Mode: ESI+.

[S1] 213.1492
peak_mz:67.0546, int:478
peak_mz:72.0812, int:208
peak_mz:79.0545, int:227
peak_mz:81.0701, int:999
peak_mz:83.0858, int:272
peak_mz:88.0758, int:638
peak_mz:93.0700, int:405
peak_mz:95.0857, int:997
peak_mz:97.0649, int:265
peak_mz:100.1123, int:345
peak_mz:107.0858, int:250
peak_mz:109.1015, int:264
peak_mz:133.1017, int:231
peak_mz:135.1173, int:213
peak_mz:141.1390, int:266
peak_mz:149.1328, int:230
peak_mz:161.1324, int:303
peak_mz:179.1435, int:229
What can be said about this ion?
C12H21O3+; most likely C12H20O3 as [M+H]+. No structure assigned. Observed at 3.9 min.
Peak formulas, by exact mass: 67.0546 = C5H7+ loss of C7H14O3 | 79.0545 = C6H7+ loss of C6H14O3 | 81.0701 = C6H9+ loss of C6H12O3 | 83.0858 = C6H11+ loss of C6H10O3 | 93.0700 = C7H9+ loss of C5H12O3 | 95.0857 = C7H11+ loss of C5H10O3 | 97.0649 = C6H9O+ loss of C6H12O2 | 107.0858 = C8H11+ loss of C4H10O3 | 109.1015 = C8H13+ loss of C4H8O3 | 133.1017 = C10H13+ loss of C2H8O3 | 135.1173 = C10H15+ loss of C2H6O3 | 149.1328 = C11H17+ loss of CH2O2 + H2O

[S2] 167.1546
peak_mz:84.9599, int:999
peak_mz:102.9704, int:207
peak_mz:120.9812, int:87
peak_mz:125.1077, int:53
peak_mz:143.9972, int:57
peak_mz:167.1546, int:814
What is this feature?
Best ion formula, uncertain: C10H19N2+. This spectrum alone may not be enough to confirm it. Some main peaks are unassigned, so the spectrum may be mixed. Observed at 3.9 min.

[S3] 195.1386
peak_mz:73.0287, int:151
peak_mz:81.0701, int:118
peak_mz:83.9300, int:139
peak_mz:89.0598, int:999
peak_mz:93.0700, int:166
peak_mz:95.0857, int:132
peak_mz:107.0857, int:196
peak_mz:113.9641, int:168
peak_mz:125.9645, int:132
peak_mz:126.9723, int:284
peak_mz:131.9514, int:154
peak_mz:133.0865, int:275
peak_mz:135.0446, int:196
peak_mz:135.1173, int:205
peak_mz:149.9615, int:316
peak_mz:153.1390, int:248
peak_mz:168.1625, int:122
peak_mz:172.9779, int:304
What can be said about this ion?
C12H19O2+; most likely C12H18O2 as [M+H]+. No structure assigned. Observed at 3.9 min.

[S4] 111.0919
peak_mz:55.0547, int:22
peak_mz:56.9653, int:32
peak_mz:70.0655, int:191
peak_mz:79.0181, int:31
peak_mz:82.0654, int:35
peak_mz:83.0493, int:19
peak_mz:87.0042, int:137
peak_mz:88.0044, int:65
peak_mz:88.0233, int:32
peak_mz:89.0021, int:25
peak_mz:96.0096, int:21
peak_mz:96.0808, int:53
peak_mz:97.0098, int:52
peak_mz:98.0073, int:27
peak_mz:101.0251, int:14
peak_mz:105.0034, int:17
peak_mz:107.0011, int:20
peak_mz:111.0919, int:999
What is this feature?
Best ion formula, uncertain: C6H11N2+. This spectrum alone may not be enough to confirm it. Observed at 3.9 min.

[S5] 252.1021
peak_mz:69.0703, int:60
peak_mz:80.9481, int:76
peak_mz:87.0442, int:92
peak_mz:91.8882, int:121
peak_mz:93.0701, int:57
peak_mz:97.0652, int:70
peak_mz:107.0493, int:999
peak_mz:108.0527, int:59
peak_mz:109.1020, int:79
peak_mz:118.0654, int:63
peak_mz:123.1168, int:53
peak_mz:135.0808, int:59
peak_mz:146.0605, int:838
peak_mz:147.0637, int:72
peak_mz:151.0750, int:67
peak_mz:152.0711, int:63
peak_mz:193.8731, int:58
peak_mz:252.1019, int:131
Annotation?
C16H14NO2+; most likely C16H13NO2 as [M+H]+. No structure assigned. Observed at 3.9 min.
Peak formulas, by exact mass: 87.0442 = C4H7O2+ loss of C12H7N | 93.0701 = C7H9+ loss of C9H5NO2 | 97.0652 = C6H9O+ loss of C10H5NO | 107.0493 = C7H7O+ loss of C9H7NO | 118.0654 = C8H8N+ loss of C8H6O2 | 146.0605 = C9H8NO+ loss of C7H6O | 152.0711 = C8H10NO2+ loss of C8H4 | 252.1019 = C16H14NO2+ (precursor)
Candidates for C16H13NO2 [M+H]+, with the chance of each: 0.18 1-[(4-hydroxyphenyl)methyl]indole-3-carbaldehyde, O=Cc1cn(Cc2ccc(O)cc2)c2ccccc12 | 0.82 not listed

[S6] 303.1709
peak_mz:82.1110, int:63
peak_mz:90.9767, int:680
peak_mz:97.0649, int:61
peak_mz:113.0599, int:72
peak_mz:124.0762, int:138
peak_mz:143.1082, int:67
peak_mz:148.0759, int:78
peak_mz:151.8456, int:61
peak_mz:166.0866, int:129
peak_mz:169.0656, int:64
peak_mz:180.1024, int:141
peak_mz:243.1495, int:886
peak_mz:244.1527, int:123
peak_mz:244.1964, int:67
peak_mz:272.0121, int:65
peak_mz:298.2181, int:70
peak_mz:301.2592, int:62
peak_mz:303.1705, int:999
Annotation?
C17H23N2O3+; most likely C17H22N2O3 as [M+H]+. No structure assigned. Observed at 4.0 min.
Peak formulas, by exact mass: 97.0649 = C6H9O+ | 113.0599 = C6H9O2+ loss of C11H14N2O | 124.0762 = C7H10NO+ loss of C10H13NO2 | 148.0759 = C9H10NO+ loss of C8H13NO2 | 166.0866 = C9H12NO2+ loss of C8H11NO | 169.0656 = C12H9O+ loss of C5H14N2O2 | 180.1024 = C10H14NO2+ loss of C7H9NO | 243.1495 = C15H19N2O+ loss of C2H4O2 | 303.1705 = C17H23N2O3+ (precursor)
Candidates for C17H22N2O3 [M+H]+, with the chance of each: 0.29 CCC1=C(C)C(=O)NC1=Cc1[nH]c(C)c(CCC(=O)O)c1C | 0.71 not listed

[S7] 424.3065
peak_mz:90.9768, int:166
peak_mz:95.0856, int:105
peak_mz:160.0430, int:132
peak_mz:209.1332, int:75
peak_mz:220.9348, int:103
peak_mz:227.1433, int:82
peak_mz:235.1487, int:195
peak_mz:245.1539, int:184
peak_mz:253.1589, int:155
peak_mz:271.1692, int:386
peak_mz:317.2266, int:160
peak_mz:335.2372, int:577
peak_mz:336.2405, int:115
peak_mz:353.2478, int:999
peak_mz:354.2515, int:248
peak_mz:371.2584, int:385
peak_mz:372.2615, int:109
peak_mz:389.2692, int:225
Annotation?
[M+NH4]+ of C24H38O5; best candidate, uncertain: 7-Ketodeoxycholic acid, CC(CCC(=O)O)C1CCC2C3C(=O)CC4CC(O)CCC4(C)C3CC(O)C12C. Class: Steroids and steroid derivatives. Observed at 4.0 min.
Peak formulas, by exact mass: 95.0856 = C7H11+ | 209.1332 = C16H17+ | 227.1433 = C16H19O+ loss of C8H23NO4 | 335.2372 = C24H31O+ loss of H11NO4 | 353.2478 = C24H33O2+ loss of H9NO3 | 371.2584 = C24H35O3+ loss of 2 H2O + NH3 | 389.2692 = C24H37O4+ loss of H2O + NH3
Candidates for C24H38O5 [M+NH4]+, with the chance of each: 0.65 7-Ketodeoxycholic acid, CC(CCC(=O)O)C1CCC2C3C(=O)CC4CC(O)CCC4(C)C3CC(O)C12C | 0.35 not listed

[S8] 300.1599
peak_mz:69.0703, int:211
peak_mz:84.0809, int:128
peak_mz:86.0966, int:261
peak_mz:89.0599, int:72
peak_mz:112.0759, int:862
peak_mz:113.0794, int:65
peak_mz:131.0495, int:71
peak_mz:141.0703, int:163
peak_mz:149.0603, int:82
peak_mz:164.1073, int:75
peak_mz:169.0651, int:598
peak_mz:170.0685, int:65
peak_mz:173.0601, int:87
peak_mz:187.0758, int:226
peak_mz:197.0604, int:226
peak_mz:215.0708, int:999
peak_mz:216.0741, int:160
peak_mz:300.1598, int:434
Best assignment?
[M+H]+ of C18H21NO3; best candidate, uncertain: O=C(C=CC=CC=Cc1ccc(O)c(O)c1)N1CCCCC1. Observed at 4.0 min.
Peak formulas, by exact mass: 69.0703 = C5H9+ | 84.0809 = C5H10N+ | 86.0966 = C5H12N+ | 112.0759 = C6H10NO+ loss of C12H12O2 | 131.0495 = C9H7O+ loss of C9H15NO2 | 141.0703 = C11H9+ loss of C7H13NO3 | 149.0603 = C9H9O2+ loss of C9H13NO | 164.1073 = C10H14NO+ loss of C8H8O2 | 169.0651 = C12H9O+ loss of C6H13NO2 | 173.0601 = C11H9O2+ loss of C7H13NO | 187.0758 = C12H11O2+ loss of C6H11NO | 197.0604 = C13H9O2+ loss of C5H13NO | 215.0708 = C13H11O3+ loss of C5H11N | 300.1598 = C18H22NO3+ (precursor)
Candidates for C18H21NO3 [M+H]+, with the chance of each: 0.56 O=C(C=CC=CC=Cc1ccc(O)c(O)c1)N1CCCCC1 | 0.44 not listed

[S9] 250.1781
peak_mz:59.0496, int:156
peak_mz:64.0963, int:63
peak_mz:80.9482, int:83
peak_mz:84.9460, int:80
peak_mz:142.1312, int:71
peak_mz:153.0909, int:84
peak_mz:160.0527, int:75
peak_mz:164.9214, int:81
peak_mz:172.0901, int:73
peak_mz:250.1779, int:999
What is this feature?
Ion formula C13H25NNaO2+; adduct and structure open. This ion alone may not settle the call. Observed at 4.0 min.

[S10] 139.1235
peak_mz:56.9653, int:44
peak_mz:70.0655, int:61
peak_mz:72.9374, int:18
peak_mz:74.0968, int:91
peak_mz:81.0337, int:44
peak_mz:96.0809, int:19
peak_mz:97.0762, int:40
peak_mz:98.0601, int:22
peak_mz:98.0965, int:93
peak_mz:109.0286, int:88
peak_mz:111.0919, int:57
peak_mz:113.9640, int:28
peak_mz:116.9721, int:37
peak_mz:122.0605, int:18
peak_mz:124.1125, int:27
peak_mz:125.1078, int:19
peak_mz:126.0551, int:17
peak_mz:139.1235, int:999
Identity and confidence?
Best ion formula, uncertain: C8H15N2+. This spectrum alone may not be enough to confirm it. Observed at 4.0 min.
Peak formulas, by exact mass: 70.0655 = C4H8N+ loss of C4H7N | 74.0968 = C4H12N+ loss of C4H3N | 96.0809 = C6H10N+ loss of C2H5N | 97.0762 = C5H9N2+ loss of C3H6 | 98.0965 = C6H12N+ loss of C2H3N | 111.0919 = C6H11N2+ loss of C2H4 | 125.1078 = C7H13N2+ loss of CH2 | 139.1235 = C8H15N2+ (precursor)

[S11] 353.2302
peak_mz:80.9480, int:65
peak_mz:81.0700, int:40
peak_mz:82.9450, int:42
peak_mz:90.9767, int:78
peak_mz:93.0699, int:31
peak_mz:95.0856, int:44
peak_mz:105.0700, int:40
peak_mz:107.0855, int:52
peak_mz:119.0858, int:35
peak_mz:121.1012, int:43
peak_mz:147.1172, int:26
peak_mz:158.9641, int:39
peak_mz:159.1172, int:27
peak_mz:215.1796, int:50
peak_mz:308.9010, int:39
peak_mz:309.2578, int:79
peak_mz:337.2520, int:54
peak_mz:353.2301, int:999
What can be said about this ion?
Best ion formula, uncertain: C18H34NaO5+. This scan alone may not settle the call. Observed at 4.1 min.
Peak formulas, by exact mass: 81.0700 = C6H9+ | 93.0699 = C7H9+ | 95.0856 = C7H11+ | 105.0700 = C8H9+ | 107.0855 = C8H11+ | 119.0858 = C9H11+ | 121.1012 = C9H13+ | 147.1172 = C11H15+ | 159.1172 = C12H15+ loss of C6H19NaO5 | 215.1796 = C16H23+ loss of C2H11NaO5 | 353.2301 = C18H34NaO5+ (precursor)

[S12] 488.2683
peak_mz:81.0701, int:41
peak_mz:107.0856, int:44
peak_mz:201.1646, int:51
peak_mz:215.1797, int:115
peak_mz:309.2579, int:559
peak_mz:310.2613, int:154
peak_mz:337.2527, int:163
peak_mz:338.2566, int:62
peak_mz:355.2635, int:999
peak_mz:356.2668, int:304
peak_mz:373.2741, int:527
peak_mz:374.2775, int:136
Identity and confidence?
C24H42NO7S+; most likely C24H38O7S as [M+NH4]+. No structure assigned. Observed at 4.1 min.

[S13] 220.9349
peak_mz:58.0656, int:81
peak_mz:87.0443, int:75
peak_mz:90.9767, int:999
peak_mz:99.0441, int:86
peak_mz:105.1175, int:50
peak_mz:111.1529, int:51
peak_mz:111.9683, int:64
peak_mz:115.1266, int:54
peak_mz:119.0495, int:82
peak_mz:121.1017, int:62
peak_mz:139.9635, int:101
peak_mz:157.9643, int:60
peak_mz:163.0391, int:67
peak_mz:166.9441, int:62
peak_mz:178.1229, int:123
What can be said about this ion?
Likely inorganic or metal-containing ion. Observed at 4.1 min.

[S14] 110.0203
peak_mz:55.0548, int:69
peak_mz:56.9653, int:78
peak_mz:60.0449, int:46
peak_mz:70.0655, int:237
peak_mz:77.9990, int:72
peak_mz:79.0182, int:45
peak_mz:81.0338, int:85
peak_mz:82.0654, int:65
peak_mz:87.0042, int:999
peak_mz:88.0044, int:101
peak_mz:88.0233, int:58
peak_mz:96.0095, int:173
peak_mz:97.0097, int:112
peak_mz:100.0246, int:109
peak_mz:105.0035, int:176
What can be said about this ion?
Probably not a sample metabolite as such: magnesium adduct ion, MgC2H4N3O+. Observed at 4.1 min.

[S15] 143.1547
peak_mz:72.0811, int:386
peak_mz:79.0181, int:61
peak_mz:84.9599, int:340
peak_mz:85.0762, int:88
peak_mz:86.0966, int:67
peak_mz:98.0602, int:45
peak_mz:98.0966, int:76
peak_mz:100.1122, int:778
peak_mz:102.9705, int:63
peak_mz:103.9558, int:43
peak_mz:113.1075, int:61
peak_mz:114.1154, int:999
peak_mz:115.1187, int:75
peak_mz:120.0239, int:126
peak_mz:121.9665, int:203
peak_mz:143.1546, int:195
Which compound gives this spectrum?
C8H19N2+; most likely C8H18N2 as [M+H]+. No structure assigned. Observed at 4.1 min.
Peak formulas, by exact mass: 72.0811 = C4H10N+ loss of C4H9N | 85.0762 = C4H9N2+ loss of C4H10 | 86.0966 = C5H12N+ loss of C3H7N | 98.0966 = C6H12N+ loss of C2H7N | 100.1122 = C6H14N+ loss of C2H5N | 113.1075 = C6H13N2+ loss of C2H6 | 143.1546 = C8H19N2+ (precursor)

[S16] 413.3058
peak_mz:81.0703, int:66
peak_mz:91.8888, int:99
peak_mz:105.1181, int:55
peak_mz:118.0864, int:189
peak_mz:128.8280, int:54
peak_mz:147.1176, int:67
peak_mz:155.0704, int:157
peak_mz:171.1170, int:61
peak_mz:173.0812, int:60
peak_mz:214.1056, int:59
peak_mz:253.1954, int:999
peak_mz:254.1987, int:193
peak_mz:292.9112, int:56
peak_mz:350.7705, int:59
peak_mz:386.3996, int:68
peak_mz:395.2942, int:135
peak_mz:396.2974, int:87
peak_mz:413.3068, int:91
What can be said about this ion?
Best ion formula, uncertain: C27H41O3+. Observed at 4.1 min.
Peak formulas, by exact mass: 81.0703 = C6H9+ | 147.1176 = C11H15+ | 155.0704 = C8H11O3+ | 171.1170 = C13H15+ | 253.1954 = C19H25+ loss of C8H16O3 | 395.2942 = C27H39O2+ loss of H2O | 413.3068 = C27H41O3+ (precursor)

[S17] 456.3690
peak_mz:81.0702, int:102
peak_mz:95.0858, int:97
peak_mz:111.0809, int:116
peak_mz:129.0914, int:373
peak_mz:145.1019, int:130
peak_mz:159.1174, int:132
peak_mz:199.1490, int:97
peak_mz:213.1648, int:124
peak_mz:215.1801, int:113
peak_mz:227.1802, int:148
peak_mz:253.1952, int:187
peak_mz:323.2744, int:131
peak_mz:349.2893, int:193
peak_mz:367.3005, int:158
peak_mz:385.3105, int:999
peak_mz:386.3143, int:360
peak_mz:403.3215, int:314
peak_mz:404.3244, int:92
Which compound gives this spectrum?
Tentatively CC(O)C(O)CCC(C)C1CCC2C3C(O)CC4CC(O)CCC4(C)C3CC(O)C12C or a related isomer (C26H46O5, [M+NH4]+). Class: Steroids and steroid derivatives. Observed at 4.2 min.
Peak formulas, by exact mass: 81.0702 = C6H9+ | 95.0858 = C7H11+ | 111.0809 = C7H11O+ | 129.0914 = C7H13O2+ | 145.1019 = C11H13+ | 159.1174 = C12H15+ | 199.1490 = C15H19+ | 213.1648 = C16H21+ | 215.1801 = C16H23+ | 227.1802 = C17H23+ | 323.2744 = C24H35+ loss of C2H15NO5 | 367.3005 = C26H39O+ loss of H11NO4 | 385.3105 = C26H41O2+ loss of H9NO3 | 403.3215 = C26H43O3+ loss of 2 H2O + NH3
Candidates for C26H46O5 [M+NH4]+, with the chance of each: 0.22 CC(O)C(O)CCC(C)C1CCC2C3C(O)CC4CC(O)CCC4(C)C3CC(O)C12C | 0.13 CC(CCC(O)CCO)C1CCC2C3C(O)CC4CC(O)CCC4(C)C3CC(O)C12C | 0.65 not listed

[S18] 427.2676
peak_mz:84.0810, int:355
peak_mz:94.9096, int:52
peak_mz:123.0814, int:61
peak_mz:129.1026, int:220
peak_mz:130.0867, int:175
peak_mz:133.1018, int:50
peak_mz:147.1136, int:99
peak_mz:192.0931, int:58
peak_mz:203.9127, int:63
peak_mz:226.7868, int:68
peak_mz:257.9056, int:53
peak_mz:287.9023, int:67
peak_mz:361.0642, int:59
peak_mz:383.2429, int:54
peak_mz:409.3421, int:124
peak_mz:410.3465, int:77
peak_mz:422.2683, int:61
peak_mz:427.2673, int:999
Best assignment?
By mass alone: 133.1018 C10H13+, 130.0867 C6H12NO2+, 129.1026 C6H13N2O+, 84.0810 C5H10N+. Observed at 4.2 min.

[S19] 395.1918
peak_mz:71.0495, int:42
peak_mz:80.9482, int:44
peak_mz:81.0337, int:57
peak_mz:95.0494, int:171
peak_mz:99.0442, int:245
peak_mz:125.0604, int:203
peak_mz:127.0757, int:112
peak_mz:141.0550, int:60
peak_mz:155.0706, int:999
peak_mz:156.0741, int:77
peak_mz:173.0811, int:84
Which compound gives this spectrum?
C17H31O10+; most likely C17H30O10 as [M+H]+. No structure assigned. Observed at 4.2 min.
Peak formulas, by exact mass: 71.0495 = C4H7O+ | 81.0337 = C5H5O+ | 95.0494 = C6H7O+ | 99.0442 = C5H7O2+ | 125.0604 = C7H9O2+ | 127.0757 = C7H11O2+ | 141.0550 = C7H9O3+ | 155.0706 = C8H11O3+ | 173.0811 = C8H13O4+
Candidates for C17H30O10 [M+H]+, with the chance of each: 0.10 COCC1OC(OC2C3COC(O3)C(OC)C2OC)C(OC)C(OC)C1O (in silico) | 0.03 COCC1OC(OC2C3COC(O3)C(O)C2OC)C(OC)C(OC)C1OC (in silico) | 0.03 COCC1OC(OC2C=C(OC)C(O)OC2CO)C(OC)C(OC)C1OC | 0.03 COCC1OC(OC2C3COC(O3)C(OC)C2OC)C(O)C(OC)C1OC (in silico) | 0.81 not listed

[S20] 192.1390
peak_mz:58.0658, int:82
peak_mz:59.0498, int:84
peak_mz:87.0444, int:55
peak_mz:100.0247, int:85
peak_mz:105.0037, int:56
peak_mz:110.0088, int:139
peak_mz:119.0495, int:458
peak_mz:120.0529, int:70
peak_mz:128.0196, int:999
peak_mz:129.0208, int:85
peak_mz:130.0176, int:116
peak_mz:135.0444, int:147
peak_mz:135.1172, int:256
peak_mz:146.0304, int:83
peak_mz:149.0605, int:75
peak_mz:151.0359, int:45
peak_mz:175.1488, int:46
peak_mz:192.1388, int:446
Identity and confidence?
Best ion formula, uncertain: C12H18NO+. Some main peaks are unassigned, so the spectrum may be mixed. Observed at 4.2 min.

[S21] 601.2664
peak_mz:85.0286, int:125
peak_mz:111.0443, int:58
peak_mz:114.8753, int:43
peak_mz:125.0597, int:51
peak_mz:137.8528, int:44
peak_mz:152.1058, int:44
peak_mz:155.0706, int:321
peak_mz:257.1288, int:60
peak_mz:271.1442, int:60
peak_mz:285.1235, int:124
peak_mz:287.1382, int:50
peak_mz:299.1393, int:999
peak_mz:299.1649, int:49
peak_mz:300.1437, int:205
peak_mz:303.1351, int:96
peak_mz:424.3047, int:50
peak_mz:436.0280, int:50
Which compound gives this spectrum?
C33H37N4O7+; most likely C33H36N4O7 as [M+H]+. No structure assigned. Class: Tetrapyrroles and derivatives. Observed at 4.2 min.
Peak formulas, by exact mass: 85.0286 = C4H5O2+ | 111.0443 = C6H7O2+ | 125.0597 = C7H9O2+ | 155.0706 = C8H11O3+ | 257.1288 = C15H17N2O2+ | 271.1442 = C16H19N2O2+ | 285.1235 = C16H17N2O3+ | 299.1393 = C17H19N2O3+ | 299.1649 = C19H23O3+ | 303.1351 = C16H19N2O4+

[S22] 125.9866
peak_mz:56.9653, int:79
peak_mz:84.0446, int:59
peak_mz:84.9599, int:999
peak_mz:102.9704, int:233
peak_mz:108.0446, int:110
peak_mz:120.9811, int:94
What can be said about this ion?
Probably not a sample metabolite as such: calcium adduct ion, CaC3H4NO2+. Observed at 4.2 min.

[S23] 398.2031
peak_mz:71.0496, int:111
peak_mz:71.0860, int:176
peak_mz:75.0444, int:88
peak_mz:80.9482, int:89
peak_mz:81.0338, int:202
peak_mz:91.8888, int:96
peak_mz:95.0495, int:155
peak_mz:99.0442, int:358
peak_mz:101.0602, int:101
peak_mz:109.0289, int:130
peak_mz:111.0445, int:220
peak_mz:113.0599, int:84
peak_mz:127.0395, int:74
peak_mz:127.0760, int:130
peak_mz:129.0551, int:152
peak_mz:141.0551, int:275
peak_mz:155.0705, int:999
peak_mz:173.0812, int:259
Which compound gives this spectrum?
C16H32NO10+; most likely C16H28O10 as [M+NH4]+. No structure assigned. Observed at 4.3 min.
Peak formulas, by exact mass: 71.0496 = C4H7O+ | 71.0860 = C5H11+ | 75.0444 = C3H7O2+ | 81.0338 = C5H5O+ | 95.0495 = C6H7O+ | 99.0442 = C5H7O2+ | 101.0602 = C5H9O2+ | 109.0289 = C6H5O2+ | 111.0445 = C6H7O2+ | 113.0599 = C6H9O2+ | 127.0395 = C6H7O3+ | 127.0760 = C7H11O2+ | 129.0551 = C6H9O3+ | 141.0551 = C7H9O3+ | 155.0705 = C8H11O3+ | 173.0812 = C8H13O4+

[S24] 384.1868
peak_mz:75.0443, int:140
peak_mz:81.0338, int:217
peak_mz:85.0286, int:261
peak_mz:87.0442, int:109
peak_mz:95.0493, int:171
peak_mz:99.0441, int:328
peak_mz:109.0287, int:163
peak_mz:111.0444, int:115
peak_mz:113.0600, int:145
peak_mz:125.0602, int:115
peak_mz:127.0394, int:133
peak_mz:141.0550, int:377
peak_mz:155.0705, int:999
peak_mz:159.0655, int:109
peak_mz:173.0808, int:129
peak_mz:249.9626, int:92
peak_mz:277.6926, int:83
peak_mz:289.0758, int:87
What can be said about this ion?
C15H30NO10+; most likely C15H26O10 as [M+NH4]+. No structure assigned. Observed at 4.3 min.
Peak formulas, by exact mass: 75.0443 = C3H7O2+ | 81.0338 = C5H5O+ | 85.0286 = C4H5O2+ | 87.0442 = C4H7O2+ | 95.0493 = C6H7O+ | 99.0441 = C5H7O2+ | 109.0287 = C6H5O2+ | 111.0444 = C6H7O2+ | 113.0600 = C6H9O2+ | 125.0602 = C7H9O2+ | 127.0394 = C6H7O3+ | 141.0550 = C7H9O3+ | 155.0705 = C8H11O3+ | 159.0655 = C7H11O4+ | 173.0808 = C8H13O4+

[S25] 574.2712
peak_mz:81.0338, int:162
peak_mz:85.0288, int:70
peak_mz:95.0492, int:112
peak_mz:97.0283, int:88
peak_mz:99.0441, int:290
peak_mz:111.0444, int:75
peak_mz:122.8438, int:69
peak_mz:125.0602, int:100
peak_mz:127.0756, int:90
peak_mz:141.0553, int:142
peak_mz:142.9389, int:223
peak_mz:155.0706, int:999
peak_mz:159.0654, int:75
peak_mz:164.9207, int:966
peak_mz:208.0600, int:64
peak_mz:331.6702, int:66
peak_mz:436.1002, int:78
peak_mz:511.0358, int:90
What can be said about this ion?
Best ion formula, uncertain: C23H44NO15+. Observed at 4.3 min.
Peak formulas, by exact mass: 81.0338 = C5H5O+ | 85.0288 = C4H5O2+ | 95.0492 = C6H7O+ | 97.0283 = C5H5O2+ | 99.0441 = C5H7O2+ | 111.0444 = C6H7O2+ | 125.0602 = C7H9O2+ | 127.0756 = C7H11O2+ | 141.0553 = C7H9O3+ | 155.0706 = C8H11O3+ | 159.0654 = C7H11O4+ | 208.0600 = C10H10NO4+
Candidates for C23H40O15 [M+NH4]+, with the chance of each: 0.08 CC12COCC3C(CO)OC(C)(OC4C(CO)OC(C)(OC(C(CO)O1)C(O)C2O)C(O)C4O)C(O)C3O | 0.06 C=CCCCC1OC(CO)C(OC2OC(CO)C(OC3OC(CO)C(O)C(O)C3O)C(O)C2O)C(O)C1O | 0.06 CCC=CCCOC1OC(COC2OCC(O)C(O)C2O)C(O)C(O)C1OC1OC(CO)C(O)C(O)C1O | 0.04 2-O-[6-O-octanoyl-glucosyl-(1->6)-glucosyl]-glyceric acid, CCCCCCCC(=O)OCC1OC(OCC2OC(OC(CO)C(=O)O)C(O)C(O)C2O)C(O)C(O)C1O | 0.76 not listed

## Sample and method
Organism or sample type: Homo sapiens
MS platform: Q Exactive
Preparation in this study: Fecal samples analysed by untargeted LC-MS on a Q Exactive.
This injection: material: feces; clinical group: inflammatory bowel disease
Title: IBD Stool Samples Metabolomics
